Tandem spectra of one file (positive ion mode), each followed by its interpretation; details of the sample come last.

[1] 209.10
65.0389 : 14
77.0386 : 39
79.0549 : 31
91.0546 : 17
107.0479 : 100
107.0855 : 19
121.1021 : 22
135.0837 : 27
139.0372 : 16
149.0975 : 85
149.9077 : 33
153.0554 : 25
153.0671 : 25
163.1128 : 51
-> Reads as inorganic or metal-containing ion. This scan alone may not settle the call. (p = 0.78). Eluted at 13.3 min.

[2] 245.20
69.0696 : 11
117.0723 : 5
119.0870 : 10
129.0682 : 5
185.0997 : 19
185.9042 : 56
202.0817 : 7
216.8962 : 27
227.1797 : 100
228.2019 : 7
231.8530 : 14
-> Reads as inorganic or metal-containing ion. This scan alone may not settle the call. (p = 0.78) The spectrum may be mixed. Eluted at 13.3 min.

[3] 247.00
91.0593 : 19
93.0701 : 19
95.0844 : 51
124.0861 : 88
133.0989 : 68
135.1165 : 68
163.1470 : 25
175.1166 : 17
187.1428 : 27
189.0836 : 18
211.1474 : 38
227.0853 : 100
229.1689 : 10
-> Reads as inorganic or metal-containing ion. This scan alone may not settle the call. (p = 0.78). Eluted at 13.3 min.

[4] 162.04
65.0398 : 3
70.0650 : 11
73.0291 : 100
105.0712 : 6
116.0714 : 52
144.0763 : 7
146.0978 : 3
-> No annotation. Eluted at 13.3 min.

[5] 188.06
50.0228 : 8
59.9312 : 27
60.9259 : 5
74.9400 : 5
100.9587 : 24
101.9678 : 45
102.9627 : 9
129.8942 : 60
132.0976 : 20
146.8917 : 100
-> Reads as inorganic or metal-containing ion. (p = 0.80). Eluted at 13.3 min.

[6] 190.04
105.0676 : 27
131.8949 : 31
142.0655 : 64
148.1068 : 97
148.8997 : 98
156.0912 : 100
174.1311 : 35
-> Reads as inorganic or metal-containing ion. This scan alone may not settle the call. (p = 0.78). Eluted at 13.3 min.

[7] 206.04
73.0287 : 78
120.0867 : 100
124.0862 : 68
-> Reads as siloxane background ion. This scan alone may not settle the call. (p = 0.93). Eluted at 13.3 min.

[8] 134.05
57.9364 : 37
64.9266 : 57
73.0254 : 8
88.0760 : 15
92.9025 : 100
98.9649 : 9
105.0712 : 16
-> Reads as inorganic or metal-containing ion. (p = 0.80). Eluted at 13.3 min.

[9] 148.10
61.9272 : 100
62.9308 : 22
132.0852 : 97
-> Reads as inorganic or metal-containing ion. This scan alone may not settle the call. (p = 0.78). Eluted at 13.3 min.

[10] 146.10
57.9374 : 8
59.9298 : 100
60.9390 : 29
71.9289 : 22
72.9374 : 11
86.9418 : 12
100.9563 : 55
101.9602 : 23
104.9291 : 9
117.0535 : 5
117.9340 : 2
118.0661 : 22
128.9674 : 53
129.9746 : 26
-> Reads as inorganic or metal-containing ion. This scan alone may not settle the call. (p = 0.78). Eluted at 13.3 min.

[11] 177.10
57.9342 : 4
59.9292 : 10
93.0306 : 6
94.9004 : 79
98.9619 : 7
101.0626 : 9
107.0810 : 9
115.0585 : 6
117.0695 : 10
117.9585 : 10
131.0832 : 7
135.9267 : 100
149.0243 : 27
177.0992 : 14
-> Unknown. Eluted at 13.3 min.

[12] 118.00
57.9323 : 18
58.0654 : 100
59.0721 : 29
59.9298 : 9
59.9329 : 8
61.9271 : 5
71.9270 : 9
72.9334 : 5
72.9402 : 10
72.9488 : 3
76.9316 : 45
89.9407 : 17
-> Reads as inorganic or metal-containing ion. This scan alone may not settle the call. (p = 0.78). Eluted at 13.3 min.

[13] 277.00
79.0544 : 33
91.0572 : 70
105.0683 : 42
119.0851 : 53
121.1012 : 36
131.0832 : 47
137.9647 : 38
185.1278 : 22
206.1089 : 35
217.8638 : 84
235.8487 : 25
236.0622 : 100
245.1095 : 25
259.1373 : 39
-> No confident match or formula. Eluted at 13.3 min.

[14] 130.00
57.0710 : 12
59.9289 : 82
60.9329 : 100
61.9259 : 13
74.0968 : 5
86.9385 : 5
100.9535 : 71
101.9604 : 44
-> Reads as inorganic or metal-containing ion. (p = 0.80). Eluted at 13.3 min.

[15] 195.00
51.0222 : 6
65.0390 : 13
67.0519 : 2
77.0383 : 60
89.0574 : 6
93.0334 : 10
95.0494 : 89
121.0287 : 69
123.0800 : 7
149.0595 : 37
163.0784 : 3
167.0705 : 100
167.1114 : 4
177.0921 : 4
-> Unknown. Eluted at 13.3 min.

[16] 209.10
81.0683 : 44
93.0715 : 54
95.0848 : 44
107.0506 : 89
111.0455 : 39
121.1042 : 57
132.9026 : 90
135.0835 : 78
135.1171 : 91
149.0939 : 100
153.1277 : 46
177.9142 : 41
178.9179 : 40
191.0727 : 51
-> Reads as inorganic or metal-containing ion. This scan alone may not settle the call. (p = 0.78). Eluted at 13.3 min.

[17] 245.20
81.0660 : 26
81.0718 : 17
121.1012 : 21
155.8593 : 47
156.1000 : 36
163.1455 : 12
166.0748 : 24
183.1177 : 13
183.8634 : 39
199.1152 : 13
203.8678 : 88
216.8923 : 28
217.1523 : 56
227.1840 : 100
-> Reads as inorganic or metal-containing ion. This scan alone may not settle the call. (p = 0.78). Eluted at 13.3 min.

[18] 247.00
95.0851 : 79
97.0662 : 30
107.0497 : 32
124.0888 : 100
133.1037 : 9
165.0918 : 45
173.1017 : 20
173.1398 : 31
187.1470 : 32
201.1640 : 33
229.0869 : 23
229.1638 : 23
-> Reads as inorganic or metal-containing ion. This scan alone may not settle the call. (p = 0.78). Eluted at 13.3 min.

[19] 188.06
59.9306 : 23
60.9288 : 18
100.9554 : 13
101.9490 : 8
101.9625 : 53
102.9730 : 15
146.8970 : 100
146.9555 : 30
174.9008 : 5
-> Reads as inorganic or metal-containing ion. This scan alone may not settle the call. (p = 0.78). Eluted at 13.3 min.

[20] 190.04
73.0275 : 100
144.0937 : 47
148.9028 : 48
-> Reads as inorganic or metal-containing ion. This scan alone may not settle the call. (p = 0.78). Eluted at 13.3 min.

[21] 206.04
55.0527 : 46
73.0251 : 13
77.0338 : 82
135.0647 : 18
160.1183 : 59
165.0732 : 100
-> Reads as inorganic or metal-containing ion. This scan alone may not settle the call. (p = 0.78). Eluted at 13.3 min.

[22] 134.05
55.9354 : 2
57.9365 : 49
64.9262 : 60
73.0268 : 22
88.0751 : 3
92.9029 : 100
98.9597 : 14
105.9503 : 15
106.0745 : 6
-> Reads as inorganic or metal-containing ion. (p = 0.80). Eluted at 13.3 min.

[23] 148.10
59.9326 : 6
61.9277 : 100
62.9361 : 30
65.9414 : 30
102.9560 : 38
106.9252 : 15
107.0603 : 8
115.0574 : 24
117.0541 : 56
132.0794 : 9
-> Reads as inorganic or metal-containing ion. This scan alone may not settle the call. (p = 0.78). Eluted at 13.3 min.

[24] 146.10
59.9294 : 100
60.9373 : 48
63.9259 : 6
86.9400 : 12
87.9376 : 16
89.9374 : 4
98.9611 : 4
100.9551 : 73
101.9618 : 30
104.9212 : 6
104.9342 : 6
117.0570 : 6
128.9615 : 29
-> Reads as inorganic or metal-containing ion. (p = 0.80). Eluted at 13.3 min.

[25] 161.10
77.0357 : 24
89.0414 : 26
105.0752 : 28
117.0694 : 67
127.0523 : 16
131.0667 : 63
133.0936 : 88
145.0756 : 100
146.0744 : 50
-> Not annotated. The spectrum may be mixed. Eluted at 13.3 min.

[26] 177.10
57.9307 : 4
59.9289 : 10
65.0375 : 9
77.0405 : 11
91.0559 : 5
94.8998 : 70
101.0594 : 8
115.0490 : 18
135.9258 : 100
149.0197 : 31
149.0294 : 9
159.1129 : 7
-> No confident match or formula. The spectrum may be mixed. Eluted at 13.3 min.

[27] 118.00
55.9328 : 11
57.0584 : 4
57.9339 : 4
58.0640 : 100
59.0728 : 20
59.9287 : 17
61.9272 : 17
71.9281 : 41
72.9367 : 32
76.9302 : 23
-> Reads as inorganic or metal-containing ion. This scan alone may not settle the call. (p = 0.78). Eluted at 13.3 min.

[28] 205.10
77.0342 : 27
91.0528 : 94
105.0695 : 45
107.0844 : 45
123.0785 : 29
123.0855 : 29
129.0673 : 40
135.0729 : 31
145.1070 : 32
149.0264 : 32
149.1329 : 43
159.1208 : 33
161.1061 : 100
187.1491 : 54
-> No confident match or formula. The spectrum may be mixed. Eluted at 13.3 min.

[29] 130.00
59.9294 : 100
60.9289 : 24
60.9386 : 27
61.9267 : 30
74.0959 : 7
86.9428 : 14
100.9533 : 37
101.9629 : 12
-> Reads as inorganic or metal-containing ion. (p = 0.80). Eluted at 13.3 min.

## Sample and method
Sample origin: Mus musculus
MS platform: ABI Sciex 5600 TripleTOF
Preparation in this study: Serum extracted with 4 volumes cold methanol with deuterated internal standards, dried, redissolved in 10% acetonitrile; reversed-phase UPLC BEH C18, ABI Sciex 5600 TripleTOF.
Treatment: PCB126
Material: serum
Genotype: wild type
This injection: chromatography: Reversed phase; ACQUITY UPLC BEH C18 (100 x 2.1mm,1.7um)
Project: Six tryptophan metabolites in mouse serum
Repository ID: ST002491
